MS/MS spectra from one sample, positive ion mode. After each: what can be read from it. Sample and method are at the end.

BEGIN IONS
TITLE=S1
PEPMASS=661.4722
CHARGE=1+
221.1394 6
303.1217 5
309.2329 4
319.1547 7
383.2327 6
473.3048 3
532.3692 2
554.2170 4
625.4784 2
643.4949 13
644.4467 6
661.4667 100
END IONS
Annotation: Ion formula probably C34H70KO9+. Another ion of the same compound would help confirm this. Retention 307 s.

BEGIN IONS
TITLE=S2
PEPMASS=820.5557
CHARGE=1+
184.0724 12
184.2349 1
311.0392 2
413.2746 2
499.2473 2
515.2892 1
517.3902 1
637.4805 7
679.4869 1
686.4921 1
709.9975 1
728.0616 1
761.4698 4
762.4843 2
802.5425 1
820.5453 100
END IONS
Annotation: C46H79NO9P+; most likely C46H78NO9P as [M+H]+. No structure assigned. Retention 315 s.
Peaks: m/z 184.0724 C5H15NO4P+; m/z 499.2473 C25H40O8P+; m/z 515.2892 C30H44O5P+; m/z 517.3902 C32H53O5+; m/z 686.4921 C41H69NO5P+; m/z 761.4698 C43H70O9P+ loss of C3H9N; m/z 762.4843 C43H71O9P+•; m/z 802.5425 C46H77NO8P+ loss of H2O; m/z 820.5453 C46H79NO9P+ (precursor)

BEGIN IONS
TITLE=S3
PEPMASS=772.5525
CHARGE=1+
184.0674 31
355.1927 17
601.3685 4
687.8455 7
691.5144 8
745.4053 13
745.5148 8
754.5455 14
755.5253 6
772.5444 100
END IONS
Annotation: Ion formula probably C42H79NO9P+. Retention 316 s.

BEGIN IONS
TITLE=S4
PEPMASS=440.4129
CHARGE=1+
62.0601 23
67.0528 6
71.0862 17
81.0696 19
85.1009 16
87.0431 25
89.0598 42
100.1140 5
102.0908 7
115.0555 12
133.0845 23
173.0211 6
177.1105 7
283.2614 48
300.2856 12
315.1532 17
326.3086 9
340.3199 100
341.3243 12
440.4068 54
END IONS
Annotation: C27H54NO3+; most likely C27H53NO3 as [M+H]+. No structure assigned. Retention 321 s.
Peaks: m/z 62.0601 C2H8NO+; m/z 71.0862 C5H11+; m/z 81.0696 C6H9+; m/z 85.1009 C6H13+; m/z 87.0431 C4H7O2+; m/z 102.0908 C5H12NO+; m/z 283.2614 C18H35O2+; m/z 340.3199 C21H42NO2+; m/z 440.4068 C27H54NO3+ (precursor)
Candidates for C27H53NO3 [M+H]+, with the chance of each: CCCCCCCCCCCCCCCC(=O)OCCN1C(C)(C)CC(O)CC1(C)C (in silico) (0.13); something else (0.87)

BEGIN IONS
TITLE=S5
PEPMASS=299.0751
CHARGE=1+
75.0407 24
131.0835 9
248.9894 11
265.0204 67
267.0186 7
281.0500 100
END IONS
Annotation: Likely siloxane background ion. A better scan would help confirm this. Retention 324 s.

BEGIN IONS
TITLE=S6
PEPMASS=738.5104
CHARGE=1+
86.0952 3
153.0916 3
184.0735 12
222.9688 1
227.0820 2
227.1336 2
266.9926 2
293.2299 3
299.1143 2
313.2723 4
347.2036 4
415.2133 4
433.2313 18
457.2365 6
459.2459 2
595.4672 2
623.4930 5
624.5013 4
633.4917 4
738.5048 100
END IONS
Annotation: Ion formula probably C41H73NO8P+. A better scan would help confirm this. Retention 325 s.
Peaks: m/z 153.0916 C9H13O2+; m/z 184.0735 C5H15NO4P+; m/z 227.0820 C11H16O3P+; m/z 313.2723 C19H37O3+; m/z 415.2133 C20H34NO6P+•; m/z 457.2365 C23H38O7P+; m/z 623.4930 C40H65NO4+•; m/z 624.5013 C40H66NO4+; m/z 738.5048 C41H73NO8P+ (precursor)

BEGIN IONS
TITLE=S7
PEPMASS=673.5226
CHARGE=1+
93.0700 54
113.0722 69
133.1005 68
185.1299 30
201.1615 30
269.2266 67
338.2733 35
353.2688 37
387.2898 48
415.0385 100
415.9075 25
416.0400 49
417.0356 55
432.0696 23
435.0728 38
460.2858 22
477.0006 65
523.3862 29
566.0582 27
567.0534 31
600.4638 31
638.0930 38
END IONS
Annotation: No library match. No confident formula. Low-mass fragments fit 133.1005 C10H13+, 93.0700 C7H9+. Retention 326 s.

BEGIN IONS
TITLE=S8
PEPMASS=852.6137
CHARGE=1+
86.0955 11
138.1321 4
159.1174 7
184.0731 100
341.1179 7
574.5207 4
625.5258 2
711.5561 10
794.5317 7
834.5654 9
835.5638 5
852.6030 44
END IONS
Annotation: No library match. No confident formula. Low-mass fragments fit 159.1174 C12H15+, 86.0955 C5H12N+. Retention 328 s.

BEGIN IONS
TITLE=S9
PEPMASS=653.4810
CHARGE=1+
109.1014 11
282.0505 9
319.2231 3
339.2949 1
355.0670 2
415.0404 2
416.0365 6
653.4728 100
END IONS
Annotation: Ion formula probably C39H66NaO6+. Another ion of the same compound would help confirm this. Retention 328 s.

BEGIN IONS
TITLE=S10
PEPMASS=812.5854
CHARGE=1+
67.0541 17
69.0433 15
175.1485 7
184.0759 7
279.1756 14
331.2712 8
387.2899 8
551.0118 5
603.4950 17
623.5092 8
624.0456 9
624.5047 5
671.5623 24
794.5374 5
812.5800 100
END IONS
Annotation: Ion formula probably C45H83NO9P+. Retention 329 s.
Peaks: m/z 67.0541 C5H7+; m/z 175.1485 C13H19+; m/z 184.0759 C12H10NO+; m/z 279.1756 C20H23O+; m/z 387.2899 C25H39O3+; m/z 603.4950 C38H67O5+; m/z 671.5623 C43H75O5+; m/z 812.5800 C45H83NO9P+ (precursor)

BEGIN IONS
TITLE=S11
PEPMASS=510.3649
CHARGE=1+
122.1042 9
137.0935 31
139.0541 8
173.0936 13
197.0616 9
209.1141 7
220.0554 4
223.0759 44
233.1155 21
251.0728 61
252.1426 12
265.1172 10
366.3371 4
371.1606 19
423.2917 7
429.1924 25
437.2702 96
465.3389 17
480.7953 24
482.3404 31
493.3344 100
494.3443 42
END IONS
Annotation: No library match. Candidate ion formulas, none certain: C29H52NO4S+, score 0.65. Under C29H52NO4S+: peaks explained: 493.3344 C29H49O4S+, 465.3389 C28H49O3S+, 437.2702 C25H41O4S+, 423.2917 C25H43O3S+, 252.1426 C14H22NOS+, 251.0728 C13H15O3S+, 233.1155 C14H17O3+, 197.0616 C10H13O2S+, 139.0541 C11H7+. Losses from the precursor: NH3 to 493.3344, CH3NO to 465.3389. Retention 330 s.

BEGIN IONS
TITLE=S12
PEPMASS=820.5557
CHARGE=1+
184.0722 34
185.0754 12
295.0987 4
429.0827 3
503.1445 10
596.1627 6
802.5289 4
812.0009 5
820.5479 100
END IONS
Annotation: C46H79NO9P+; most likely C46H78NO9P as [M+H]+. No structure assigned. Retention 343 s.
Peaks: m/z 184.0722 C5H15NO4P+; m/z 295.0987 C21H13NO+•; m/z 820.5479 C46H79NO9P+ (precursor)

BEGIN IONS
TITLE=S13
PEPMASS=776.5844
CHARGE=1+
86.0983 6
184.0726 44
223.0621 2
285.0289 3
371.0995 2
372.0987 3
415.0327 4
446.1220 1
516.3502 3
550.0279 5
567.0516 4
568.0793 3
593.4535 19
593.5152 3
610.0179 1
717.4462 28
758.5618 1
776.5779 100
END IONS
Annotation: A weak lead: PC 34:1;O, C42H82NO9P, [M+H]+. Retention 346 s.
Peaks: m/z 184.0726 C5H15NO4P+; m/z 593.4535 C32H66O7P+; m/z 593.5152 C37H69O5+; m/z 776.5779 C42H83NO9P+ (precursor)

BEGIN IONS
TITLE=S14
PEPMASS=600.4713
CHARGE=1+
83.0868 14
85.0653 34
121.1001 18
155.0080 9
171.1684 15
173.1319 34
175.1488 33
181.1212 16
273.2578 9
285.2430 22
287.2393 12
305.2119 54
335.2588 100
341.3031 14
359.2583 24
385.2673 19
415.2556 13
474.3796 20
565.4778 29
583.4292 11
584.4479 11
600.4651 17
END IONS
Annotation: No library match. No confident formula. Low-mass fragments fit 173.1319 C13H17+, 85.0653 C5H9O+. Retention 347 s.

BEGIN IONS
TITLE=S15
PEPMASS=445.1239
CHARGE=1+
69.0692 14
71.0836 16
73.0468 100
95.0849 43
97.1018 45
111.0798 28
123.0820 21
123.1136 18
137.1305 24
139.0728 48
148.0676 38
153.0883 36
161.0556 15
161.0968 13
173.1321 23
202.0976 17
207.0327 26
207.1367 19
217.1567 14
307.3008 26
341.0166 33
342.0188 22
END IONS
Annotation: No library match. No confident formula. Low-mass fragments fit 173.1321 C13H17+, 97.1018 C7H13+, 95.0849 C7H11+, 69.0692 C5H9+. Retention 352 s.

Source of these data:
Acquired on: 6560 Q-TOF LC/MS
Study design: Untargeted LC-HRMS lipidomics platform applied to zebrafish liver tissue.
Run type: pooled QC
Title: Lipidomics of zebrafish liver tissues
